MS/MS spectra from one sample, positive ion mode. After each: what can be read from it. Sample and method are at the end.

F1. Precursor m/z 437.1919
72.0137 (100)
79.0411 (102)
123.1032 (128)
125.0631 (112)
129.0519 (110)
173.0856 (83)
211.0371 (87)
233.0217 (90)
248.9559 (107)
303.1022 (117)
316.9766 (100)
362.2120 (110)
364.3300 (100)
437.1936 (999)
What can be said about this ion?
Tentative composition C24H30NaO6+. This ion alone may not settle the call. Retention time: 5.6 min.

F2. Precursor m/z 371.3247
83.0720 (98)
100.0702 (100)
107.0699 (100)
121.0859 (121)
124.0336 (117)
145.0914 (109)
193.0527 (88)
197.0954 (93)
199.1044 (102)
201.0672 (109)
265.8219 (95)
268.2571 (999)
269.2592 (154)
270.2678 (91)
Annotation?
Tentative composition C21H43N2O3+. A better scan would help confirm this. Some main peaks are unassigned, so the spectrum may be mixed. Retention time: 5.7 min.

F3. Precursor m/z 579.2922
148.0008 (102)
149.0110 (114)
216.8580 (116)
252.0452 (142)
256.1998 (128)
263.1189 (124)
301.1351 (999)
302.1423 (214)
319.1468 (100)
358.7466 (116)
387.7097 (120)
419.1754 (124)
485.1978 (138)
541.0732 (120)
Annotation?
Tentative composition C32H44NaO8+. A better scan would help confirm this. Some main peaks are unassigned, so the spectrum may be mixed. Retention time: 6.7 min.

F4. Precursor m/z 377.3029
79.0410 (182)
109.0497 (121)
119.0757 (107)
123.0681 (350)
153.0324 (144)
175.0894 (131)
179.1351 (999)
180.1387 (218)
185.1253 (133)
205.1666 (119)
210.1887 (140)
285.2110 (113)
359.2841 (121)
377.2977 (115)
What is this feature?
Tentative composition C24H41O3+. A better scan would help confirm this. Some main peaks are unassigned, so the spectrum may be mixed. Retention time: 7.5 min.

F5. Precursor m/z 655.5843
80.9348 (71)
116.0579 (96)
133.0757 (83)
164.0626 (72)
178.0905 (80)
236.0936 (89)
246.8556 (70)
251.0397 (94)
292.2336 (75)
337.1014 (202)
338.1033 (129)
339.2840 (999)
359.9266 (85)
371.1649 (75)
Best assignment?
Tentative composition C38H80NaO6+. A better scan would help confirm this. Retention time: 8.1 min.

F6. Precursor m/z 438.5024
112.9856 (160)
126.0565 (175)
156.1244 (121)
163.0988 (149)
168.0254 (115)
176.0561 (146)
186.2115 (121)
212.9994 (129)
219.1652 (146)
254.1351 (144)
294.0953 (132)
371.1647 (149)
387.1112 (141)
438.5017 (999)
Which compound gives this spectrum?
Tentative composition C30H64N+. A better scan would help confirm this. Some main peaks are unassigned, so the spectrum may be mixed. Retention time: 8.8 min.

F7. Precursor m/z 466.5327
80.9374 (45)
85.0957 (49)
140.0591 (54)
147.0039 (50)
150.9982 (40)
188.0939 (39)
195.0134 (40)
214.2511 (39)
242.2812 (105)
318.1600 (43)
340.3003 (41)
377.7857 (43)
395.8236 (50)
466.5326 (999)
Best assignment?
Tentative composition C32H68N+. A better scan would help confirm this. Retention time: 9.3 min.

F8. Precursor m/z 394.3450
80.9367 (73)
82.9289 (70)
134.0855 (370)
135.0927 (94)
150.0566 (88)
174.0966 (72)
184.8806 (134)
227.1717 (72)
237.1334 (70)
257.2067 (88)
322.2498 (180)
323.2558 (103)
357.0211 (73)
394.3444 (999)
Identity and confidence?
Tentative composition C28H44N+. A better scan would help confirm this. Retention time: 9.8 min.

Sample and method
Sample origin: Porites
Instrument: maXis
Study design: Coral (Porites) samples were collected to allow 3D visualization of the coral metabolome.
This injection: material: coral tissue
Title: 3D Coral Metabolomics
